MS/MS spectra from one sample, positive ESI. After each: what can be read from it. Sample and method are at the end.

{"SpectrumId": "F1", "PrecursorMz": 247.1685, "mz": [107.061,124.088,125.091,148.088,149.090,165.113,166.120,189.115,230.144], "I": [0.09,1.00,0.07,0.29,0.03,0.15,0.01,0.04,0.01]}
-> Fragment formulas: 165.113 C8H13N4+, 148.088 C8H10N3+, 124.088 C6H10N3+. Ion formula probably C12H19N6+. Retention 14.2 min.

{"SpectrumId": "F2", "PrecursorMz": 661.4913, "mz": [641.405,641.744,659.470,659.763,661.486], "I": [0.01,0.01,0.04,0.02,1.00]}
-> Ion formula C34H70NaO10+; adduct and structure open. Another ion of the same compound would help confirm this. Retention 10.2 min.

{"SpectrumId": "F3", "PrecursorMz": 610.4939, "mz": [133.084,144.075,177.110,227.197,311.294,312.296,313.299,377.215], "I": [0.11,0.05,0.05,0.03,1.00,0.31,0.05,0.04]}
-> [M+NH4]+ of C32H64O9; a weak lead is CCCCCCCCCCCCCCCCCC(=O)OCCOCCOCCOCCOCCOCCOCCO or something close to it. Class: Fatty Acyls. Retention 10.7 min.
Structure candidates for C32H64O9 [M+NH4]+, most likely first: CCCCCCCCCCCCCCCCCC(=O)OCCOCCOCCOCCOCCOCCOCCO (0.57) | other (0.43)

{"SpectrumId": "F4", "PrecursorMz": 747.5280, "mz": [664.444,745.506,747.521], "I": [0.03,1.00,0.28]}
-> Ion formula probably C38H76NaO12+. Another ion of the same compound would help confirm this. Retention 10.6 min.

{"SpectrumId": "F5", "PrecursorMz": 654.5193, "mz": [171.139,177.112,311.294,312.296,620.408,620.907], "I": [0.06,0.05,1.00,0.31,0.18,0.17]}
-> Fragment formulas: 311.294 C20H39O2+, 171.139 C10H19O2+. [M+NH4]+ of C34H68O10; probably CCCCCCCCCCCCCCCCCC(=O)OCCOCCOCCOCCOCCOCCOCCOCCO or a near isomer. Class: Fatty Acyls. Retention 10.6 min.
Structure candidates for C34H68O10 [M+NH4]+, most likely first: CCCCCCCCCCCCCCCCCC(=O)OCCOCCOCCOCCOCCOCCOCCOCCO (0.71) | other (0.29)

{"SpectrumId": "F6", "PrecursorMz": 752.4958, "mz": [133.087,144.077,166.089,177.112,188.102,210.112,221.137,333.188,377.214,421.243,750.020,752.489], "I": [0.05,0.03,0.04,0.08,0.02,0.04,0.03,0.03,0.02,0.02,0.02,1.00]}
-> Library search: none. Tentative formulas, best first: C38H74NO11S+ (93% of fragment height). Retention 10.5 min.

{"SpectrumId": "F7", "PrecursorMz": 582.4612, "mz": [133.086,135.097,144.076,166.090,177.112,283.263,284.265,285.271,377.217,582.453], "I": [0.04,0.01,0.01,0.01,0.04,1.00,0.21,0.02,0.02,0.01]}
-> [M+NH4]+ of C30H60O9; probably CCCCCCCCCCCCCCCC(=O)OCCOCCOCCOCCOCCOCCOCCO or a near isomer. Class: Fatty Acyls. Retention 9.8 min.
Structure candidates for C30H60O9 [M+NH4]+, most likely first: CCCCCCCCCCCCCCCC(=O)OCCOCCOCCOCCOCCOCCOCCO (0.74) | other (0.26)

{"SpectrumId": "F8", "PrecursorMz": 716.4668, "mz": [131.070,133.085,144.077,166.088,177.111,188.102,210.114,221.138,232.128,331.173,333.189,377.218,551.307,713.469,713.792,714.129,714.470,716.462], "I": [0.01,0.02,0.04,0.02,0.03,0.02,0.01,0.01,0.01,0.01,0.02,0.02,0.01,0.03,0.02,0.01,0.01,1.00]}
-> Ion formula probably C34H70NO12S+. This scan alone may not settle the call. Retention 9.6 min.

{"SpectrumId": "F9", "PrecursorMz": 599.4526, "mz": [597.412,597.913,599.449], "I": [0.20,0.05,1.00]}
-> Ion formula probably C32H64NaO8+. Another ion of the same compound would help confirm this. Retention 10.5 min.

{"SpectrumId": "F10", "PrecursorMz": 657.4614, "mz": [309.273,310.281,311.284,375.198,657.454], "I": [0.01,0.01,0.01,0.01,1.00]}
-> Ion formula C34H66NaO10+; adduct and structure open. Class: Fatty Acyls. Another ion of the same compound would help confirm this. Retention 10.0 min.

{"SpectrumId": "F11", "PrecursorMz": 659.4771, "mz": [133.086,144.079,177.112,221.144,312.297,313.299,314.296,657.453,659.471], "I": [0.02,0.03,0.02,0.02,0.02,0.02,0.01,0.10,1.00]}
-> Ion formula probably C34H68NaO10+. This scan alone may not settle the call. Retention 10.6 min.

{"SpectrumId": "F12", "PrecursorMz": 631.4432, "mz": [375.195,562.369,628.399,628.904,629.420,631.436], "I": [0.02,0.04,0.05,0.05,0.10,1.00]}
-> Ion formula C32H64NaO10+; adduct and structure open. Another ion of the same compound would help confirm this. Retention 9.8 min.

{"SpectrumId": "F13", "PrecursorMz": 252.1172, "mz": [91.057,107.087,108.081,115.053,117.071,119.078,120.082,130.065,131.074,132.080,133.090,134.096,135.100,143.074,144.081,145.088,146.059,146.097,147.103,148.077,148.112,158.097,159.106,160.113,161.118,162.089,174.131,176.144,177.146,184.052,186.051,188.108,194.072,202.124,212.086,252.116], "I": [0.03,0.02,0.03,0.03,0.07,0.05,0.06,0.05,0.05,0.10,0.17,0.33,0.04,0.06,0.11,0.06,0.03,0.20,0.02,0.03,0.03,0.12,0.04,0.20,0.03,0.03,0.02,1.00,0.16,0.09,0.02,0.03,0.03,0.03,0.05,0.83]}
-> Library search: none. Tentative formulas, best first: C12H18N3OS+ (91% of fragment height). Retention 14.2 min.

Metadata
Source given for the study: Homo sapiens
Acquired on: maXis
Material: child mattress dust
Health: no asthma
Data set: Mattress Dust
Tags: asthma
